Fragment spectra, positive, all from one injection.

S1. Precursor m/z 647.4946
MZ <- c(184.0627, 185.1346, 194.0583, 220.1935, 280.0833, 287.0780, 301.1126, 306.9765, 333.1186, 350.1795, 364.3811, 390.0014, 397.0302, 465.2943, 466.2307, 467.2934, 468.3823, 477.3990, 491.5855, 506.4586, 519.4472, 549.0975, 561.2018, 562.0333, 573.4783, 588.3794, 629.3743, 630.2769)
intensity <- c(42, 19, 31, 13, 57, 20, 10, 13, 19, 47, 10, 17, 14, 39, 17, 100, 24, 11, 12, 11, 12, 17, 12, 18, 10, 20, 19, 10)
Ion formula probably C36H68N2NaO6+. A better scan would help confirm this. Retention time: 19.4 min.

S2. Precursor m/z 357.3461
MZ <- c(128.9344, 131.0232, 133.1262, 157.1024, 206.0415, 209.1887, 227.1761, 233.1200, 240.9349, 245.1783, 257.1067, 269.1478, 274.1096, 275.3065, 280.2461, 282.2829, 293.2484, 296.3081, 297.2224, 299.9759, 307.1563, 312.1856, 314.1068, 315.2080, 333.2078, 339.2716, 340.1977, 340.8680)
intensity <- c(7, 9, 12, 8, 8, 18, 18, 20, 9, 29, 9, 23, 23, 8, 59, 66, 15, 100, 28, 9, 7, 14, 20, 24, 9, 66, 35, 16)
Ion formula probably C21H45N2O2+. A better scan would help confirm this. Much of the strong signal is not assigned to this ion. Retention time: 19.4 min.

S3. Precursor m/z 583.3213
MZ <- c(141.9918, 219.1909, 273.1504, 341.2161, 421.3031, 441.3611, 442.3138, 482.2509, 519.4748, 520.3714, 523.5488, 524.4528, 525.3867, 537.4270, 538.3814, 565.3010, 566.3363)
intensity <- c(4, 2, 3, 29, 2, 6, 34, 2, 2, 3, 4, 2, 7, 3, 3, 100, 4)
Ion formula probably C27H52O11P+. A better scan would help confirm this. Much of the strong signal is not assigned to this ion. Retention time: 19.6 min.

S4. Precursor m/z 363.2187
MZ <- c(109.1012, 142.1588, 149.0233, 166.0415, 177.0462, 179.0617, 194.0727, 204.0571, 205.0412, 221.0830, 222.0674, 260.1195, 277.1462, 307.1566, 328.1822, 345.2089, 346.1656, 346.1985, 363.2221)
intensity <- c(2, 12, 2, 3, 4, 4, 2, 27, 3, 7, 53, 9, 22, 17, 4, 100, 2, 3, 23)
Likely formula C21H31ClN2O ([M+H]+, ion C21H32ClN2O+). Retention time: 19.6 min.
Peaks: 142.1588 C9H20N+; 177.0462 C11H10Cl+; 179.0617 C11H12Cl+; 204.0571 C12H11ClN+; 221.0830 C12H14ClN2+; 222.0674 C12H13ClNO+; 260.1195 C16H19ClN+; 277.1462 C16H22ClN2+ loss of C5H10O; 307.1566 C17H24ClN2O+ loss of C4H8; 345.2089 C21H30ClN2+ loss of H2O; 363.2221 C21H32ClN2O+ precursor

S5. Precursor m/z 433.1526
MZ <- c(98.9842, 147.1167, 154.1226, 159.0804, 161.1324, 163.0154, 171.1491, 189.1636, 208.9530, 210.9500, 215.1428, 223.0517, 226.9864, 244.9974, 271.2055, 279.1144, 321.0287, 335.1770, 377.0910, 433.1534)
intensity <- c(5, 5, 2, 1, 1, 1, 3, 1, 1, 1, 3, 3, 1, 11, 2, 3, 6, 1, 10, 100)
Losses from the precursor: C4H8 to 377.0910. Small ions: 171.1491 C9H19N2O+, 161.1324 C12H17+, 154.1226 C9H16NO+, 147.1167 C11H15+. Formula: undetermined. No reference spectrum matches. Retention time: 19.8 min.

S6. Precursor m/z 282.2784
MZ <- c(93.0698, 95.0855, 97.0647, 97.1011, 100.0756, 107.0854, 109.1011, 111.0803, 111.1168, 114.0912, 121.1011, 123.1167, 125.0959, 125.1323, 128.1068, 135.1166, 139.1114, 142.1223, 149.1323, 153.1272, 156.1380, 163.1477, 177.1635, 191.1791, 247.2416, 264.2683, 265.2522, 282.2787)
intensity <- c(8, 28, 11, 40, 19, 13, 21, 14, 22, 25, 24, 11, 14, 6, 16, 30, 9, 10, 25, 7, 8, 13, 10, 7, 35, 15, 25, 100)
Tentatively the lipid FA 18:1 amide (C18H35NO, [M+H]+). Retention time: 19.8 min.
Peaks: 93.0698 C7H9+; 95.0855 C7H11+; 97.0647 C6H9O+; 97.1011 C7H13+; 100.0756 C5H10NO+; 107.0854 C8H11+; 109.1011 C8H13+; 111.0803 C7H11O+; 111.1168 C8H15+; 114.0912 C6H12NO+; 121.1011 C9H13+; 123.1167 C9H15+; 125.0959 C8H13O+; 125.1323 C9H17+; 128.1068 C7H14NO+; 135.1166 C10H15+; 139.1114 C9H15O+; 142.1223 C8H16NO+; 149.1323 C11H17+; 153.1272 C10H17O+; 156.1380 C9H18NO+; 247.2416 C18H31+ loss of H2O + NH3; 264.2683 C18H34N+ loss of H2O; 265.2522 C18H33O+ loss of NH3; 282.2787 C18H36NO+ precursor

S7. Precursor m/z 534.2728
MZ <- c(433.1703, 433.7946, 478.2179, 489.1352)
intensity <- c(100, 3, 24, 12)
Ion formula probably C34H36N3O3+. A better scan would help confirm this. Retention time: 19.9 min.

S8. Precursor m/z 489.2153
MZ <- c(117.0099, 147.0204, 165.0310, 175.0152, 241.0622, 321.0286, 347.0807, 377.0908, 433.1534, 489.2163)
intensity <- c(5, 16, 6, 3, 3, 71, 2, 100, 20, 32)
Losses from the precursor: C4H8 to 433.1534. Formula candidates: C23H39O7P2+ (score 0.30, explains 100%). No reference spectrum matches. Retention time: 19.9 min.

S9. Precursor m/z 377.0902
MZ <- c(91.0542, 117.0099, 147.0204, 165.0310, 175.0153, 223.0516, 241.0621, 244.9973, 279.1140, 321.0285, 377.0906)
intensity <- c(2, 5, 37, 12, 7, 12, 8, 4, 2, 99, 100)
Reads as metal adduct ion. Retention time: 19.9 min.

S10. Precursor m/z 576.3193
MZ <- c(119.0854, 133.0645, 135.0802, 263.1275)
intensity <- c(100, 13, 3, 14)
Small ions: 119.0854 C9H11+. Formula candidates: C24H50NO14+ (score 0.40, explains 96%). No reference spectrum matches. Retention time: 20.0 min.

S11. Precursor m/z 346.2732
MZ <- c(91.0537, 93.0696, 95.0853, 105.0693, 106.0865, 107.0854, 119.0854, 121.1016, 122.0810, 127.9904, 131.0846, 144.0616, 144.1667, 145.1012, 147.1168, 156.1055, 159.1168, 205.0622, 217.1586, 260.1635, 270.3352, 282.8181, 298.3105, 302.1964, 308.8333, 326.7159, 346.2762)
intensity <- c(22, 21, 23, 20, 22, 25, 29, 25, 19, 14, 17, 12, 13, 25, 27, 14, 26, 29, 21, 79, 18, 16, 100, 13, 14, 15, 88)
Ion formula probably C22H36NO2+. Retention time: 20.0 min.
Peaks: 91.0537 C7H7+; 93.0696 C7H9+; 95.0853 C7H11+; 105.0693 C8H9+; 106.0865 C4H12NO2+; 107.0854 C8H11+; 119.0854 C9H11+; 121.1016 C9H13+; 131.0846 C10H11+; 145.1012 C11H13+; 147.1168 C11H15+; 159.1168 C12H15+; 217.1586 C15H21O+; 260.1635 C16H22NO2+ loss of C6H14; 346.2762 C22H36NO2+ precursor

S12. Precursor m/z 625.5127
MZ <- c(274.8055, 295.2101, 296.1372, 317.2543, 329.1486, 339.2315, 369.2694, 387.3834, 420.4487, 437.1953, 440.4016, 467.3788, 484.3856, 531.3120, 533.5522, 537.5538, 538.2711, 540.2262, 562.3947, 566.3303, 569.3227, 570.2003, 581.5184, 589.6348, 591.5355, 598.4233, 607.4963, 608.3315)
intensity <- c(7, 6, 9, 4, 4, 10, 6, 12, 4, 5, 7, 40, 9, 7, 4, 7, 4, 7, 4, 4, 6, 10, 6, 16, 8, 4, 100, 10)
Ion formula probably C36H69N2O6+. A better scan would help confirm this. Retention time: 20.2 min.

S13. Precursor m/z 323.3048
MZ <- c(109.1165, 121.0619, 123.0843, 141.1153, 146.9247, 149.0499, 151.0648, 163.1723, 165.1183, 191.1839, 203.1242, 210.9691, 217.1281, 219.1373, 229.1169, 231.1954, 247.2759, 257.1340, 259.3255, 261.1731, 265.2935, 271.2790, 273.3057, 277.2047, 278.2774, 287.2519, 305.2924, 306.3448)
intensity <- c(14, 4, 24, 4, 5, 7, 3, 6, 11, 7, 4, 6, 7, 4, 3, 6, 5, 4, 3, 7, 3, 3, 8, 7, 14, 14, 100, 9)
Ion formula probably C20H39N2O+. A better scan would help confirm this. Retention time: 20.2 min.

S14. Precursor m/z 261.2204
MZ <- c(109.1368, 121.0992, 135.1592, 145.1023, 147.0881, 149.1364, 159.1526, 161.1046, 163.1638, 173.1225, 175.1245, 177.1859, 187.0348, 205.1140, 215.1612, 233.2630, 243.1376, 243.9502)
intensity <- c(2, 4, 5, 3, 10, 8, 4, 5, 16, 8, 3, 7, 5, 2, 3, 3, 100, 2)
Composition C18H29O+; not identified further. A better scan would help confirm this. Much of the strong signal is not assigned to this ion. Retention time: 20.3 min.

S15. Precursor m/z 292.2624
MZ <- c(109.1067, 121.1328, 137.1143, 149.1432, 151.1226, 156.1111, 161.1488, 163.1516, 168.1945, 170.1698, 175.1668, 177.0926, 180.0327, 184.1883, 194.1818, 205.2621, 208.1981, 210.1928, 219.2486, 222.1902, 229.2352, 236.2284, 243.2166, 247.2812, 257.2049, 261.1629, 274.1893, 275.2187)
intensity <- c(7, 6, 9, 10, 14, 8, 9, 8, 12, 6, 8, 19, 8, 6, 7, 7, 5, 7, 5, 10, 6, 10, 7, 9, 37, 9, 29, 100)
Ion formula probably C19H34NO+. Much of the strong signal is not assigned to this ion. Retention time: 20.3 min.

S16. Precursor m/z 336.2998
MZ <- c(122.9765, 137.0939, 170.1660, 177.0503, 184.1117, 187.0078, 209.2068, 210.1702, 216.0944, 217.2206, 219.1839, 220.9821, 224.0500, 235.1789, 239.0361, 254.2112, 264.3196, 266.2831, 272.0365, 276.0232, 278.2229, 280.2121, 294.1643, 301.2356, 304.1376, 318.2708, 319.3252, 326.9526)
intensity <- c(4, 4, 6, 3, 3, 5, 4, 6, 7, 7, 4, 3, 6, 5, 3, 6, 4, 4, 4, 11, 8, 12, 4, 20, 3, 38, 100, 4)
Ion formula probably C20H38N3O+. A better scan would help confirm this. Much of the strong signal is not assigned to this ion. Retention time: 20.3 min.

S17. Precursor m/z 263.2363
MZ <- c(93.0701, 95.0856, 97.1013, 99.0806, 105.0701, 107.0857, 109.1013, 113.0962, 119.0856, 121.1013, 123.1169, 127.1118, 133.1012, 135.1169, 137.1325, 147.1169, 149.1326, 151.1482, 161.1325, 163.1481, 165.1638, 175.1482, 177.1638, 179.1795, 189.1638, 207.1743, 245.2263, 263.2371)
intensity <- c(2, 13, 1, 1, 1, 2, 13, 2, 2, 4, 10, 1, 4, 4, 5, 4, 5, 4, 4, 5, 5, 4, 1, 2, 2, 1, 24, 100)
Probably FA 18:2, C18H32O2, as [M+H-H2O]+. Retention time: 20.4 min.
Peaks: 93.0701 C7H9+; 95.0856 C7H11+; 97.1013 C7H13+; 99.0806 C6H11O+; 105.0701 C8H9+; 107.0857 C8H11+; 109.1013 C8H13+; 113.0962 C7H13O+; 119.0856 C9H11+; 121.1013 C9H13+; 123.1169 C9H15+; 127.1118 C8H15O+; 133.1012 C10H13+; 135.1169 C10H15+; 137.1325 C10H17+; 147.1169 C11H15+; 149.1326 C11H17+; 151.1482 C11H19+; 161.1325 C12H17+; 163.1481 C12H19+; 165.1638 C12H21+ loss of C6H10O; 175.1482 C13H19+ loss of C5H12O; 177.1638 C13H21+ loss of C5H10O; 179.1795 C13H23+ loss of C5H8O; 189.1638 C14H21+ loss of C4H10O; 207.1743 C14H23O+ loss of C4H8; 245.2263 C18H29+ loss of H2O; 263.2371 C18H31O+ precursor

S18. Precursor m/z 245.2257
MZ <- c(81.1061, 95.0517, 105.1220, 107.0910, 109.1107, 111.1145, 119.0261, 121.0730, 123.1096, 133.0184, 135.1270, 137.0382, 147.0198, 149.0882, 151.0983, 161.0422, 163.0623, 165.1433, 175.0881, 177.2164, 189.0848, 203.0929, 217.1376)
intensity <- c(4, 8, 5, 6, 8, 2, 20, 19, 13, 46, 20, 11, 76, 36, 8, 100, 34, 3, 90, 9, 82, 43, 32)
Composition C18H29+; not identified further. A better scan would help confirm this. Much of the strong signal is not assigned to this ion. Retention time: 20.5 min.

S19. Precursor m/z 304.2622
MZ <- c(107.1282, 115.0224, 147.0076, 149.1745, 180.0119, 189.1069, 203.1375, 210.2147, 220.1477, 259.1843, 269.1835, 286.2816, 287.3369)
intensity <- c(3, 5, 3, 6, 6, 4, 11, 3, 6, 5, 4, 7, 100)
Composition C20H34NO+; not identified further. A better scan would help confirm this. Much of the strong signal is not assigned to this ion. Retention time: 20.5 min.

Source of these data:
Species: Mus musculus
MS platform: LTQ Orbitrap Velos
Preparation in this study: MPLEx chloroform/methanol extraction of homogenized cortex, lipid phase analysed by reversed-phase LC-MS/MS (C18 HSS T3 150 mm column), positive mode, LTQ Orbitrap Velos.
This injection: method: LC-MS/MS lipidomics, positive mode, C18 150 mm; strain: C57BL/6J; material: brain cortex; time: 4 days; treatment: wild-type West Nile virus; extract: MPLEx chloroform/methanol, lipid phase
Title: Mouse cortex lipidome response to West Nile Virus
